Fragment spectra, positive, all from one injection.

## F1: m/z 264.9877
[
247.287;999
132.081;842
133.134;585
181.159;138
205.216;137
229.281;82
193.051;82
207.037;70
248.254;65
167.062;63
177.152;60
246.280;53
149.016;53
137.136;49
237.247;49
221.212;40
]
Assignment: Unassigned. Eluted at 79.2 min.

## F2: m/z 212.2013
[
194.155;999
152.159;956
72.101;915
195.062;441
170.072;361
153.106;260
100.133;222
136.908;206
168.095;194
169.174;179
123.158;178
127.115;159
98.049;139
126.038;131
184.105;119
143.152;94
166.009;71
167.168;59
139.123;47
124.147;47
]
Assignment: Tentative composition C13H26NO+. Some main peaks are unassigned, so the spectrum may be mixed. Eluted at 79.3 min.

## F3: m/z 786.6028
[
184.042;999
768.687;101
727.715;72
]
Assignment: Tentative composition C44H85NO8P+. Eluted at 79.3 min.

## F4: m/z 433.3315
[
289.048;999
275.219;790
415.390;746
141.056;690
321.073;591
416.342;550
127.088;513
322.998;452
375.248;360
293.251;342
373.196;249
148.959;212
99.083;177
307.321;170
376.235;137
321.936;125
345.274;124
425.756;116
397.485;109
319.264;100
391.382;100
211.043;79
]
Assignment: Tentative composition C27H45O4+. This scan alone may not settle the call. Some main peaks are unassigned, so the spectrum may be mixed. Eluted at 79.3 min.

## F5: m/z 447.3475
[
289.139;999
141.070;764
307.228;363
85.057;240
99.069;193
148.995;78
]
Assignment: Fragment formulas: 307.228 C19H31O3+, 141.070 C11H9+. Tentative composition C28H47O4+. Some main peaks are unassigned, so the spectrum may be mixed. Eluted at 79.4 min.

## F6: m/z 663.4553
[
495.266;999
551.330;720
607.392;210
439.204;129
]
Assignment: Losses from the precursor: C4H8 to 607.392. Fragments: 607.392 C38H56O4P+, 551.330 C34H48O4P+, 495.266 C30H40O4P+, 439.204 C26H32O4P+. Likely Tris(2,4-di-tert-butylphenyl)phosphate, CC(C)(C)c1ccc(OP(=O)(Oc2ccc(C(C)(C)C)cc2C(C)(C)C)Oc2ccc(C(C)(C)C)cc2C(C)(C)C)c(C(C)(C)C)c1 (C42H63O4P, [M+H]+). Likely class: Organic phosphoric acids and derivatives. Eluted at 79.4 min.
Chance of each structure for C42H63O4P [M+H]+: 80% Tris(2,4-di-tert-butylphenyl)phosphate, CC(C)(C)c1ccc(OP(=O)(Oc2ccc(C(C)(C)C)cc2C(C)(C)C)Oc2ccc(C(C)(C)C)cc2C(C)(C)C)c(C(C)(C)C)c1 | 4% tris(3,5-ditert-butylphenyl) phosphate, CC(C)(C)c1cc(OP(=O)(Oc2cc(C(C)(C)C)cc(C(C)(C)C)c2)Oc2cc(C(C)(C)C)cc(C(C)(C)C)c2)cc(C(C)(C)C)c1 | 16% other

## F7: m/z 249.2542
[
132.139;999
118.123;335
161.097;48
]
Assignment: Small ions: 132.139 C7H18NO+, 118.123 C6H16NO+. Eluted at 79.5 min.

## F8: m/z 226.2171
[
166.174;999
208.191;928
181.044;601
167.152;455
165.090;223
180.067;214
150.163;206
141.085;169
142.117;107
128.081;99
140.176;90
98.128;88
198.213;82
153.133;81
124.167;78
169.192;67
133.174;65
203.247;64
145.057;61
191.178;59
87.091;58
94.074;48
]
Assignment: Tentative composition C14H28NO+. This scan alone may not settle the call. Some main peaks are unassigned, so the spectrum may be mixed. Eluted at 79.6 min.

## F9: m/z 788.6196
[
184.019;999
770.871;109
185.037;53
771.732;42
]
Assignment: Tentative composition C44H87NO8P+. This scan alone may not settle the call. Some main peaks are unassigned, so the spectrum may be mixed. Eluted at 79.6 min.

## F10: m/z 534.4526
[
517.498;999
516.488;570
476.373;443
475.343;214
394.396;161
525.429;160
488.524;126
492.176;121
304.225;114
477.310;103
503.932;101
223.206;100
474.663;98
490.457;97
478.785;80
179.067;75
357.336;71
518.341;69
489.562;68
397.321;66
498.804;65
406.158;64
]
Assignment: Assigned ions: 476.373 C29H50NO4+, 357.336 C22H45O3+, 223.206 C15H27O+. Tentative composition C33H60NO4+. Eluted at 79.7 min.

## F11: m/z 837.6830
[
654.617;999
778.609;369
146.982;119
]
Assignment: Losses from the precursor: C3H9N to 778.609. Assigned ions: 778.609 C44H86NNaO6P+, 146.982 C2H5NaO4P+. Probably SM 42:1;O2, C47H95N2O6P, as [M+Na]+. Eluted at 79.7 min.

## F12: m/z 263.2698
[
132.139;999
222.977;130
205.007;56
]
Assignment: Tentative composition C14H35N2O2+. Eluted at 79.8 min.

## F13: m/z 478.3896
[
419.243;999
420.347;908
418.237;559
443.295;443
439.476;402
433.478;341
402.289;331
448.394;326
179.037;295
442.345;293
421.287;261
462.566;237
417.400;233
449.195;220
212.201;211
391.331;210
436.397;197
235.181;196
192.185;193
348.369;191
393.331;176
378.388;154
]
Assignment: Tentative composition C29H52NO4+. This scan alone may not settle the call. Some main peaks are unassigned, so the spectrum may be mixed. Eluted at 79.9 min.

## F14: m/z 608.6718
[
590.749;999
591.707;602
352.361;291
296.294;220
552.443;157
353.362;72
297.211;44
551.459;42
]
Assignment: Tentative composition C41H86NO+. Eluted at 79.9 min.

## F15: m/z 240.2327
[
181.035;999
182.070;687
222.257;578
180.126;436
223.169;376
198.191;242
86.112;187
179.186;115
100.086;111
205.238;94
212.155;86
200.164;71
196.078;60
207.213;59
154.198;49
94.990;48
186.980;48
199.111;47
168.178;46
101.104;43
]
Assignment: Tentative composition C15H30NO+. Some main peaks are unassigned, so the spectrum may be mixed. Eluted at 80.0 min.

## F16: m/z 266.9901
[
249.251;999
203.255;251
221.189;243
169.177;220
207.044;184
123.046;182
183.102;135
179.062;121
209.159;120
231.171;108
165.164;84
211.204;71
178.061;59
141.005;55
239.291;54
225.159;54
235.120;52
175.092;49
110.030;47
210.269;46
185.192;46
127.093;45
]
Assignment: Likely inorganic or metal-containing ion. This scan alone may not settle the call. Eluted at 80.1 min.

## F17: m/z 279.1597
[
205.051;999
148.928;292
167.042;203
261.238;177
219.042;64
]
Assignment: The ion is C16H23O4+. This scan alone may not settle the call. Some main peaks are unassigned, so the spectrum may be mixed. Eluted at 80.1 min.

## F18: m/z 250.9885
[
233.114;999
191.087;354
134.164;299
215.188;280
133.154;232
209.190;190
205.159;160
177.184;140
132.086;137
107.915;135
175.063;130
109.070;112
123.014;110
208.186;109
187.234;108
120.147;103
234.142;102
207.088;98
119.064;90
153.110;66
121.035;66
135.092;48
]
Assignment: Likely inorganic or metal-containing ion. This scan alone may not settle the call. Eluted at 80.2 min.

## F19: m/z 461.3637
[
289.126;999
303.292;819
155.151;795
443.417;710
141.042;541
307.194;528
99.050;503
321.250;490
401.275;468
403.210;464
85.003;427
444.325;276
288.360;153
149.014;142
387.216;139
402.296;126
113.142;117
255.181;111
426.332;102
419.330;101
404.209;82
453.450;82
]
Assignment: The ion is C29H49O4+. This scan alone may not settle the call. Some main peaks are unassigned, so the spectrum may be mixed. Eluted at 80.2 min.

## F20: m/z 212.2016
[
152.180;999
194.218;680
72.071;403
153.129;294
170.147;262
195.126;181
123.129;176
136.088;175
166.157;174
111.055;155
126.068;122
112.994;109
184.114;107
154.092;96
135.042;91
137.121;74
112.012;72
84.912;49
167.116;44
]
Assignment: Losses from the precursor: C3H9N to 153.129. Tentative composition C13H26NO+. This scan alone may not settle the call. Some main peaks are unassigned, so the spectrum may be mixed. Eluted at 80.3 min.

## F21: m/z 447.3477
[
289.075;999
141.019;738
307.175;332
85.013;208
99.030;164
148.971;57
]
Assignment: Tentative composition C28H47O4+. Some main peaks are unassigned, so the spectrum may be mixed. Eluted at 80.4 min.

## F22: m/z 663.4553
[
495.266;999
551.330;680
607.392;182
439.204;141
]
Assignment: Losses from the precursor: C4H8 to 607.392. Main product ions: 607.392 C38H56O4P+, 551.330 C34H48O4P+, 495.266 C30H40O4P+. Likely Tris(2,4-di-tert-butylphenyl)phosphate, CC(C)(C)c1ccc(OP(=O)(Oc2ccc(C(C)(C)C)cc2C(C)(C)C)Oc2ccc(C(C)(C)C)cc2C(C)(C)C)c(C(C)(C)C)c1 (C42H63O4P, [M+H]+). Likely class: Organic phosphoric acids and derivatives. Eluted at 80.4 min.
Chance of each structure for C42H63O4P [M+H]+: 80% Tris(2,4-di-tert-butylphenyl)phosphate, CC(C)(C)c1ccc(OP(=O)(Oc2ccc(C(C)(C)C)cc2C(C)(C)C)Oc2ccc(C(C)(C)C)cc2C(C)(C)C)c(C(C)(C)C)c1 | 4% tris(3,5-ditert-butylphenyl) phosphate, CC(C)(C)c1cc(OP(=O)(Oc2cc(C(C)(C)C)cc(C(C)(C)C)c2)Oc2cc(C(C)(C)C)cc(C(C)(C)C)c2)cc(C(C)(C)C)c1 | 16% other

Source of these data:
Source: Homo sapiens
MS platform: LTQ Orbitrap Velos
Time: 48 h
Method: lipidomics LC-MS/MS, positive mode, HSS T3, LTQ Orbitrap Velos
Material: primary lung fibroblasts
Treatment: mock infection (no virus)
Dataset: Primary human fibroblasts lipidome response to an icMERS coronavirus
